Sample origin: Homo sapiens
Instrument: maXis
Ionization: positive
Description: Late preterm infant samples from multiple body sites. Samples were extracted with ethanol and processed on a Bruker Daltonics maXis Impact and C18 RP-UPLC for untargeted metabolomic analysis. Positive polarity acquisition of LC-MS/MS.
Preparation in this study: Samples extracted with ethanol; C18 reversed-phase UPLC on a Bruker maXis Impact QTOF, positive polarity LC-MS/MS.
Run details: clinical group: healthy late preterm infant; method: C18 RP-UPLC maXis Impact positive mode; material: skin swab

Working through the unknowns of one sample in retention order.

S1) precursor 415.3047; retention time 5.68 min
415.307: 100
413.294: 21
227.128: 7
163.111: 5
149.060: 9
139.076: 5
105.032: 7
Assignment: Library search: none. Ranked ion formulas (unconfirmed): C23H43O6+ 0.62. If right, neutral C23H42O6, [M+H]+. Assuming C23H43O6+: fragments: 227.128 C12H19O4+, 163.111 C11H15O+, 149.060 C9H9O2+, 139.076 C8H11O2+, 105.032 C7H5O+.

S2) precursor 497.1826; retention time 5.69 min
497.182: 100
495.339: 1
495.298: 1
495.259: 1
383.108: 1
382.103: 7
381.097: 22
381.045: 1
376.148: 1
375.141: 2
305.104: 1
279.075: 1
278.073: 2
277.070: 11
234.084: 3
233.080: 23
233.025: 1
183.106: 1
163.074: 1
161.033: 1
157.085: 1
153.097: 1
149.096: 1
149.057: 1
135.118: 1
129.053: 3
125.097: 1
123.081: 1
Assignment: Ion C25H30NaO9+, likely [M+Na]+ of C25H30O9; structure open. Class: Benzene and substituted derivatives.
Peak assignments: 497.182: C25H30NaO9+ (precursor); 381.097: C19H18NaO7+; 305.104: C16H17O6+; 157.085: C8H13O3+; 149.057: C7H10NaO2+; 135.118: C10H15+; 125.097: C8H13O+

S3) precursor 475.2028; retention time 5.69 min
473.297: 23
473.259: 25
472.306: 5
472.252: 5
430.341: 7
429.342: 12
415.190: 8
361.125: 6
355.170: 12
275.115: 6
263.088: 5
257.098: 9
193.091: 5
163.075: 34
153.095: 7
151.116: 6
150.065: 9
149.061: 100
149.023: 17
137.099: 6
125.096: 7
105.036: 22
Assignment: Ion C25H31O9+, likely [M+H]+ of C25H30O9; structure open. This ion alone may not settle the call.
Peak assignments: 361.125: C19H21O7+; 355.170: C18H27O7+; 263.088: C14H15O5+; 257.098: C19H13O+; 163.075: C10H11O2+; 149.061: C9H9O2+; 149.023: C8H5O3+; 125.096: C8H13O+
